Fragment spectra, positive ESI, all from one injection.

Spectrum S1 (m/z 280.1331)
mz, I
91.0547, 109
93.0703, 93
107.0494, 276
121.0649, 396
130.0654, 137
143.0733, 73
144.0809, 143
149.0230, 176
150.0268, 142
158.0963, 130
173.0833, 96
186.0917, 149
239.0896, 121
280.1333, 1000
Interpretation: Tentative composition C18H18NO2+. CE 27.5.
Fragment ions: m/z 91.0547 C7H7+; m/z 93.0703 C7H9+; m/z 107.0494 C7H7O+; m/z 121.0649 C8H9O+; m/z 130.0654 C9H8N+; m/z 143.0733 C10H9N+•; m/z 144.0809 C10H10N+; m/z 158.0963 C11H12N+; m/z 173.0833 C11H11NO+•; m/z 186.0917 C12H12NO+ (loss of C6H6O); m/z 280.1333 C18H18NO2+ (precursor)

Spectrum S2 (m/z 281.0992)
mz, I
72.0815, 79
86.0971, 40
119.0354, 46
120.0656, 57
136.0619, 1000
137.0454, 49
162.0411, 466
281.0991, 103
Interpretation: [M+H]+ of C10H12N6O4; best candidate, uncertain: 3-hydroxy-2-(7H-purin-6-ylcarbamoylamino)butanoic acid, CC(O)C(NC(=O)Nc1ncnc2nc[nH]c12)C(=O)O. CE 27.5.
Possible structures for C10H12N6O4 [M+H]+ (probability): 3-hydroxy-2-(7H-purin-6-ylcarbamoylamino)butanoic acid, CC(O)C(NC(=O)Nc1ncnc2nc[nH]c12)C(=O)O 65%; none of these 35%
Fragment ions: m/z 72.0815 C4H10N+; m/z 119.0354 C5H3N4+; m/z 120.0656 C4H10NO3+; m/z 136.0619 C5H6N5+; m/z 137.0454 C5H5N4O+; m/z 162.0411 C6H4N5O+; m/z 281.0991 C10H13N6O4+ (precursor)

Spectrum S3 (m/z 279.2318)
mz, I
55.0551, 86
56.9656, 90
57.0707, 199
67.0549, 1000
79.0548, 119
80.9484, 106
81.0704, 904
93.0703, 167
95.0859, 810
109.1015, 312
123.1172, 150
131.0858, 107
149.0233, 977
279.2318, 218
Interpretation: Tentatively the lipid FA 18:2;O (C18H32O3, [M+H-H2O]+). CE 27.5.
Fragment ions: m/z 55.0551 C4H7+; m/z 57.0707 C4H9+; m/z 67.0549 C5H7+; m/z 79.0548 C6H7+; m/z 81.0704 C6H9+; m/z 93.0703 C7H9+; m/z 95.0859 C7H11+; m/z 109.1015 C8H13+; m/z 123.1172 C9H15+; m/z 131.0858 C10H11+; m/z 279.2318 C18H31O2+ (precursor)

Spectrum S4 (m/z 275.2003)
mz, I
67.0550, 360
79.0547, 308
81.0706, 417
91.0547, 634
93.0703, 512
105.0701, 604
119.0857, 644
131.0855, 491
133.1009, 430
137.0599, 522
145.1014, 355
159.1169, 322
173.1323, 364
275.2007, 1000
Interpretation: Fragments with one fitting formula: 159.1169 C12H15+, 145.1014 C11H13+, 131.0855 C10H11+, 119.0857 C9H11+, 105.0701 C8H9+, 93.0703 C7H9+, 91.0547 C7H7+, 81.0706 C6H9+, 79.0547 C6H7+. Formula: undetermined. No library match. CE 27.5.

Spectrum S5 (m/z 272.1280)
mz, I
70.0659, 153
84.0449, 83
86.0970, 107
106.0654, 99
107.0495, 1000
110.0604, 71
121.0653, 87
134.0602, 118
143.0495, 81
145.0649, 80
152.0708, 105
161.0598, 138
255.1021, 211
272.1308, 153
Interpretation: Tentative composition C16H18NO3+. The call may need more than this one scan. CE 27.5.
Possible structures for C16H17NO3 [M+H]+ (probability): 2-[(2-hydroxyphenyl)methylamino]-3-phenylpropanoic acid, O=C(O)C(Cc1ccccc1)NCc1ccccc1O 12%; none of these 88%
Fragment ions: m/z 70.0659 C4H8N+; m/z 84.0449 C4H6NO+; m/z 86.0970 C5H12N+; m/z 106.0654 C7H8N+; m/z 107.0495 C7H7O+; m/z 110.0604 C6H8NO+; m/z 121.0653 C8H9O+; m/z 134.0602 C8H8NO+; m/z 143.0495 C10H7O+; m/z 145.0649 C10H9O+; m/z 152.0708 C8H10NO2+; m/z 161.0598 C10H9O2+; m/z 255.1021 C16H15O3+ (loss of NH3); m/z 272.1308 C16H18NO3+ (precursor)

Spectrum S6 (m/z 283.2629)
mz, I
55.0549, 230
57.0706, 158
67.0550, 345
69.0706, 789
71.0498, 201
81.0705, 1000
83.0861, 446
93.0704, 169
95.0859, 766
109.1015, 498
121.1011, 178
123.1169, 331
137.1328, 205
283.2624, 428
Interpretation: Likely formula C18H34O2 ([M+H]+, ion C18H35O2+). CE 27.5.
Fragment ions: m/z 55.0549 C4H7+; m/z 57.0706 C4H9+; m/z 67.0550 C5H7+; m/z 69.0706 C5H9+; m/z 71.0498 C4H7O+; m/z 81.0705 C6H9+; m/z 83.0861 C6H11+; m/z 93.0704 C7H9+; m/z 95.0859 C7H11+; m/z 109.1015 C8H13+; m/z 121.1011 C9H13+; m/z 123.1169 C9H15+; m/z 137.1328 C10H17+; m/z 283.2624 C18H35O2+ (precursor)

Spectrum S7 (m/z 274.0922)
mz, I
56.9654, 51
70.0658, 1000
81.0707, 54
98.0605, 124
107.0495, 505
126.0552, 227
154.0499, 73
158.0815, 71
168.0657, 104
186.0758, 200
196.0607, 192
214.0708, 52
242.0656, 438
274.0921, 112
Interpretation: Tentative composition C11H16NO7+. CE 27.5.
Fragment ions: m/z 70.0658 C4H8N+; m/z 81.0707 C6H9+; m/z 98.0605 C5H8NO+; m/z 107.0495 C7H7O+; m/z 126.0552 C6H8NO2+; m/z 154.0499 C7H8NO3+; m/z 158.0815 C7H12NO3+; m/z 168.0657 C8H10NO3+; m/z 186.0758 C8H12NO4+ (loss of C3H4O3); m/z 196.0607 C9H10NO4+ (loss of C2H6O3); m/z 214.0708 C9H12NO5+ (loss of C2H4O2); m/z 242.0656 C10H12NO6+ (loss of CH4O); m/z 274.0921 C11H16NO7+ (precursor)

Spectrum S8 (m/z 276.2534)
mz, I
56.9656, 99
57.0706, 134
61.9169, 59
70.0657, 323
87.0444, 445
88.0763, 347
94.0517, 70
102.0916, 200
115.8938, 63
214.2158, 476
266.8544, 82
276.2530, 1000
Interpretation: Likely formula C15H33NO3 ([M+H]+, ion C15H34NO3+). CE 27.5.
Possible structures for C15H33NO3 [M+H]+ (probability): CCCCCCCCCN(CCO)CCOCCO (in silico) 20%; none of these 80%
Fragment ions: m/z 57.0706 C4H9+; m/z 70.0657 C4H8N+; m/z 87.0444 C4H7O2+; m/z 88.0763 C4H10NO+; m/z 102.0916 C5H12NO+; m/z 276.2530 C15H34NO3+ (precursor)

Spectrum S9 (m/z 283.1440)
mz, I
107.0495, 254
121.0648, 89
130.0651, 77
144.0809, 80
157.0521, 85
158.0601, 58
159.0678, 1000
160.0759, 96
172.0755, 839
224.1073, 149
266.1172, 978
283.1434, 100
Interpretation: Likely formula C17H18N2O2 ([M+H]+, ion C17H19N2O2+). CE 27.5.
Possible structures for C17H18N2O2 [M+H]+ (probability): NCCc1c[nH]c2ccc(OCc3cccc(O)c3)cc12 (in silico) 8%; Oc1ccc2[nH]cc(CCNCc3ccccc3O)c2c1 3%; none of these 89%
Fragment ions: m/z 107.0495 C7H7O+; m/z 121.0648 C8H9O+; m/z 130.0651 C9H8N+; m/z 144.0809 C10H10N+; m/z 158.0601 C10H8NO+; m/z 159.0678 C10H9NO+•; m/z 160.0759 C10H10NO+; m/z 172.0755 C11H10NO+; m/z 224.1073 C15H14NO+ (loss of C2H5NO); m/z 283.1434 C17H19N2O2+ (precursor)

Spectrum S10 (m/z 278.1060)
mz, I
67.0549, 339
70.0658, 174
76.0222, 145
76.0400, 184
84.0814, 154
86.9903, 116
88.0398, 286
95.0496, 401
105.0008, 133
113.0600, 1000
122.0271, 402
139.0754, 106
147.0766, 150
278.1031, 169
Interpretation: Likely formula C11H19NO5S ([M+H]+, ion C11H20NO5S+). CE 27.5.
Fragment ions: m/z 67.0549 C5H7+; m/z 70.0658 C4H8N+; m/z 76.0222 C2H6NS+; m/z 76.0400 C2H6NO2+; m/z 84.0814 C5H10N+; m/z 86.9903 C3H3OS+; m/z 88.0398 C3H6NO2+; m/z 95.0496 C6H7O+; m/z 105.0008 C3H5O2S+; m/z 113.0600 C6H9O2+; m/z 122.0271 C3H8NO2S+; m/z 139.0754 C8H11O2+

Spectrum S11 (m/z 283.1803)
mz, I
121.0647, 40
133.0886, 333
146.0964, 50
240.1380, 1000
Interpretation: Likely formula C18H22N2O ([M+H]+, ion C18H23N2O+). CE 27.5.
Fragment ions: m/z 121.0647 C8H9O+; m/z 146.0964 C10H12N+; m/z 240.1380 C16H18NO+ (loss of C2H5N)

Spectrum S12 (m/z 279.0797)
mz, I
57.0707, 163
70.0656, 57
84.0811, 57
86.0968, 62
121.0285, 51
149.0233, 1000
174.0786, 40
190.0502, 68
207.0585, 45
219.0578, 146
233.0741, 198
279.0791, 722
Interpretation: Likely formula C13H14N2O3S ([M+H]+, ion C13H15N2O3S+). CE 27.5.
Fragment ions: m/z 57.0707 C4H9+; m/z 70.0656 C4H8N+; m/z 84.0811 C5H10N+; m/z 121.0285 C7H5O2+; m/z 149.0233 C8H5O3+; m/z 190.0502 C10H8NO3+ (loss of C3H7NS); m/z 207.0585 C10H11N2OS+ (loss of C3H4O2); m/z 233.0741 C12H13N2OS+ (loss of CH2O2); m/z 279.0791 C13H15N2O3S+ (precursor)

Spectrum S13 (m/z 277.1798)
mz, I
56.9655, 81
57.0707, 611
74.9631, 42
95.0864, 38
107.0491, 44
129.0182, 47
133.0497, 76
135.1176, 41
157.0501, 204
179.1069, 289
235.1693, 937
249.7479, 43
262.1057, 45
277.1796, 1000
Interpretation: Likely formula C17H24O3 ([M+H]+, ion C17H25O3+). CE 27.5.
Possible structures for C17H24O3 [M+H]+ (probability): (2,6-ditert-butyl-4-formylphenyl) acetate, CC(=O)Oc1c(C(C)(C)C)cc(C=O)cc1C(C)(C)C 38%; (2,4-ditert-butyl-6-formylphenyl) acetate, CC(=O)Oc1c(C=O)cc(C(C)(C)C)cc1C(C)(C)C 5%; (3,6-ditert-butyl-2-formylphenyl) acetate, CC(=O)Oc1c(C(C)(C)C)ccc(C(C)(C)C)c1C=O 3%; CC(=O)OC=C1C=C(C(C)(C)C)C(=O)C(C(C)(C)C)=C1 3%; none of these 51%
Fragment ions: m/z 57.0707 C4H9+; m/z 95.0864 C7H11+; m/z 107.0491 C7H7O+; m/z 135.1176 C10H15+; m/z 179.1069 C11H15O2+ (loss of C6H10O); m/z 235.1693 C15H23O2+ (loss of C2H2O); m/z 277.1796 C17H25O3+ (precursor)

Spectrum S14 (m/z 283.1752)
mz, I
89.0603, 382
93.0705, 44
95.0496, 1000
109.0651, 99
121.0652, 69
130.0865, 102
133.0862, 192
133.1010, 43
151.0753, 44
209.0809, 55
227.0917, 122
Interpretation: [M+H]+ of C12H26O7; best candidate, uncertain: Hexaethylene glycol, OCCOCCOCCOCCOCCOCCO. CE 27.5.
Possible structures for C12H26O7 [M+H]+ (probability): Hexaethylene glycol, OCCOCCOCCOCCOCCOCCO 58%; COCC(O)COCC(CO)COCC(O)COC 5%; none of these 37%
Fragment ions: m/z 89.0603 C4H9O2+; m/z 93.0705 C7H9+; m/z 95.0496 C6H7O+; m/z 109.0651 C7H9O+; m/z 121.0652 C8H9O+; m/z 133.0862 C6H13O3+; m/z 133.1010 C10H13+; m/z 151.0753 C9H11O2+

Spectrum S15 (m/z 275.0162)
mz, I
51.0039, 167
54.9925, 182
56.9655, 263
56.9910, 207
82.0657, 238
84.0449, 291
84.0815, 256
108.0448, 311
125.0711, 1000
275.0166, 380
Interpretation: Fragments with one fitting formula: 84.0449 C4H6NO+. Formula: undetermined. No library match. CE 27.5.

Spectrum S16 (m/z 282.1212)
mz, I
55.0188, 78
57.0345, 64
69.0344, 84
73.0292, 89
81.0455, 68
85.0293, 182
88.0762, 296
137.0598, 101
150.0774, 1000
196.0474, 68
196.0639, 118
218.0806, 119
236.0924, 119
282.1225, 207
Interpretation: Fragments with one fitting formula: 150.0774 C6H8N5+, 88.0762 C4H10NO+. Formula: undetermined. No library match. CE 27.5.

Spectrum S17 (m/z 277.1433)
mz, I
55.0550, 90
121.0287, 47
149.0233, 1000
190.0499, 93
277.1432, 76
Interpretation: Likely formula C16H20O4 ([M+H]+, ion C16H21O4+). CE 27.5.
Possible structures for C16H20O4 [M+H]+ (probability): Phthalic acid, isobutyl 2-methylallyl ester, C=C(C)COC(=O)c1ccccc1C(=O)OCC(C)C 9%; C=C(C)COC(=O)c1ccccc1C(=O)OCCCC (in silico) 4%; none of these 87%
Fragment ions: m/z 55.0550 C4H7+; m/z 121.0287 C7H5O2+; m/z 149.0233 C8H5O3+; m/z 277.1432 C16H21O4+ (precursor)

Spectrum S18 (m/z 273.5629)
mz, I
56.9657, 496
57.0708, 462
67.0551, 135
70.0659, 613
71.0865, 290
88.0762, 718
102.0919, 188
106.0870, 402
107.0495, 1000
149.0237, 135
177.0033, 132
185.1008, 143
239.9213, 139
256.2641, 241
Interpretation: Formula: undetermined. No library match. CE 27.5.

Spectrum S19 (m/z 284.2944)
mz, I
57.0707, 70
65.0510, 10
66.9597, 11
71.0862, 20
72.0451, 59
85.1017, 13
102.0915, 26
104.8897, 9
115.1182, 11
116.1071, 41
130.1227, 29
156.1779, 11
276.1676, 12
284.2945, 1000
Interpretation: [M+H]+ of C18H37NO; a weak lead is N,N-dimethylhexadecanamide, CCCCCCCCCCCCCCCC(=O)N(C)C or something close to it. CE 27.5.
Possible structures for C18H37NO [M+H]+ (probability): N,N-dimethylhexadecanamide, CCCCCCCCCCCCCCCC(=O)N(C)C 60%; none of these 40%
Fragment ions: m/z 57.0707 C4H9+; m/z 71.0862 C5H11+; m/z 72.0451 C3H6NO+; m/z 85.1017 C6H13+; m/z 102.0915 C5H12NO+; m/z 116.1071 C6H14NO+; m/z 130.1227 C7H16NO+; m/z 284.2945 C18H38NO+ (precursor)

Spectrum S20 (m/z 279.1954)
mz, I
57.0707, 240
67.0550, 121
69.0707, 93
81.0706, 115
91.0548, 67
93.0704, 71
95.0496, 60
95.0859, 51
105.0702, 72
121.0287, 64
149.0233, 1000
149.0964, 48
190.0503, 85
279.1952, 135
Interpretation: Tentative composition C17H27O3+. The call may need more than this one scan. CE 27.5.

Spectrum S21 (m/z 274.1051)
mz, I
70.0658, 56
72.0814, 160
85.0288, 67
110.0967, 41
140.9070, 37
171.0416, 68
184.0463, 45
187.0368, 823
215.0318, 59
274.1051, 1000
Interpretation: Tentative composition C13H17NNaO4+. CE 27.5.
Fragment ions: m/z 70.0658 C4H8N+; m/z 72.0814 C4H10N+; m/z 85.0288 C4H5O2+; m/z 110.0967 C7H12N+; m/z 171.0416 C9H8NaO2+; m/z 187.0368 C9H8NaO3+ (loss of C4H9NO); m/z 215.0318 C10H8NaO4+ (loss of C3H9N); m/z 274.1051 C13H17NNaO4+ (precursor)

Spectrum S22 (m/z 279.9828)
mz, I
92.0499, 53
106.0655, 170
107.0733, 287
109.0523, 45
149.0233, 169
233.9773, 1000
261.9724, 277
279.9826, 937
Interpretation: Neutral losses: H2O to 261.9724, CH2O2 to 233.9773. Formula candidates: C5H8NNaO9P+, score 0.08. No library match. CE 27.5.

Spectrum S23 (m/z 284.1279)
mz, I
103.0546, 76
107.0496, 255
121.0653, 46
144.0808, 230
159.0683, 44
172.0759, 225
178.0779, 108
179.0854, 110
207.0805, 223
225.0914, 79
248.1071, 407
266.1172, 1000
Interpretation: Likely formula C17H17NO3 ([M+H]+, ion C17H18NO3+). CE 27.5.
Fragment ions: m/z 103.0546 C8H7+; m/z 107.0496 C7H7O+; m/z 121.0653 C8H9O+; m/z 144.0808 C10H10N+; m/z 172.0759 C11H10NO+; m/z 178.0779 C14H10+•; m/z 179.0854 C14H11+; m/z 207.0805 C15H11O+ (loss of C2H7NO2); m/z 225.0914 C15H13O2+ (loss of C2H5NO); m/z 248.1071 C17H14NO+ (loss of 2 H2O)

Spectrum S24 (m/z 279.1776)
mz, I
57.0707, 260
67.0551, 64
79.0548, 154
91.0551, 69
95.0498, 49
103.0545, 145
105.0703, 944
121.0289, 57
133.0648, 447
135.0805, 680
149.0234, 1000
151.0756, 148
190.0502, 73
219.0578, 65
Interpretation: Fragments with one fitting formula: 135.0805 C9H11O+, 133.0648 C9H9O+, 105.0703 C8H9+, 103.0545 C8H7+, 79.0548 C6H7+. Formula: undetermined. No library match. CE 27.5.

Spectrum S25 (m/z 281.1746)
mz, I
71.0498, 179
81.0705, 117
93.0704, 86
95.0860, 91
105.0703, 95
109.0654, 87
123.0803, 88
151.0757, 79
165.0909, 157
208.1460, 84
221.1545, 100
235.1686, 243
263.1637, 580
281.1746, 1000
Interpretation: Likely formula C16H24O4 ([M+H]+, ion C16H25O4+). CE 27.5.
Fragment ions: m/z 71.0498 C4H7O+; m/z 81.0705 C6H9+; m/z 93.0704 C7H9+; m/z 95.0860 C7H11+; m/z 105.0703 C8H9+; m/z 109.0654 C7H9O+; m/z 123.0803 C8H11O+; m/z 151.0757 C9H11O2+; m/z 165.0909 C10H13O2+; m/z 208.1460 C13H20O2+•; m/z 221.1545 C14H21O2+ (loss of C2H4O2); m/z 281.1746 C16H25O4+ (precursor)

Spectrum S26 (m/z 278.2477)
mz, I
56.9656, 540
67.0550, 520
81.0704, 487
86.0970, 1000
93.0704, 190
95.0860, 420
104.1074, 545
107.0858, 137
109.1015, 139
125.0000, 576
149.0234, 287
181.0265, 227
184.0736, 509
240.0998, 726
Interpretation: Fragments with one fitting formula: 109.1015 C8H13+, 107.0858 C8H11+, 104.1074 C5H14NO+, 95.0860 C7H11+, 93.0704 C7H9+, 86.0970 C5H12N+, 81.0704 C6H9+. Formula: undetermined. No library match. CE 27.5.

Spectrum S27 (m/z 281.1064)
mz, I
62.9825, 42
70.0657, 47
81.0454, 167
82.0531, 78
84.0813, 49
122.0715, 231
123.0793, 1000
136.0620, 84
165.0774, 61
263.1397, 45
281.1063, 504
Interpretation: [M+H]+ of C12H16N4O2S; best candidate, uncertain: Cc1ncc(Cn2c(C)c(CCO)sc2=O)c(N)n1. CE 27.5.
Possible structures for C12H16N4O2S [M+H]+ (probability): Cc1ncc(Cn2c(C)c(CCO)sc2=O)c(N)n1 63%; none of these 37%
Fragment ions: m/z 70.0657 C4H8N+; m/z 81.0454 C4H5N2+; m/z 84.0813 C5H10N+; m/z 122.0715 C6H8N3+; m/z 123.0793 C6H9N3+•; m/z 165.0774 C7H9N4O+; m/z 281.1063 C12H17N4O2S+ (precursor)

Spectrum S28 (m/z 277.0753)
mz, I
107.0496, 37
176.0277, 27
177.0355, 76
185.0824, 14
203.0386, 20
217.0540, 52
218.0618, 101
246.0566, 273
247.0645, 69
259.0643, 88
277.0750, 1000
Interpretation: Tentative composition C12H13N4O2S+. CE 27.5.

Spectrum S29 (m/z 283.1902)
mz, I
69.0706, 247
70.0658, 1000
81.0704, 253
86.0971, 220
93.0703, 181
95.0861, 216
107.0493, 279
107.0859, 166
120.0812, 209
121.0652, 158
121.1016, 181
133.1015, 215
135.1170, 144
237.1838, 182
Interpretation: Fragments with one fitting formula: 135.1170 C10H15+, 133.1015 C10H13+, 121.1016 C9H13+, 121.0652 C8H9O+, 120.0812 C8H10N+, 107.0859 C8H11+, 107.0493 C7H7O+, 95.0861 C7H11+, 93.0703 C7H9+, 86.0971 C5H12N+, 81.0704 C6H9+, 70.0658 C4H8N+. Formula: undetermined. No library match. CE 27.5.

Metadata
Source given for the study: Marchantia polymorpha
Mass spectrometer: Q Exactive
Dataset: Reference metabolome of Marchantia polymorpha, several tissues, redundant spectra removed
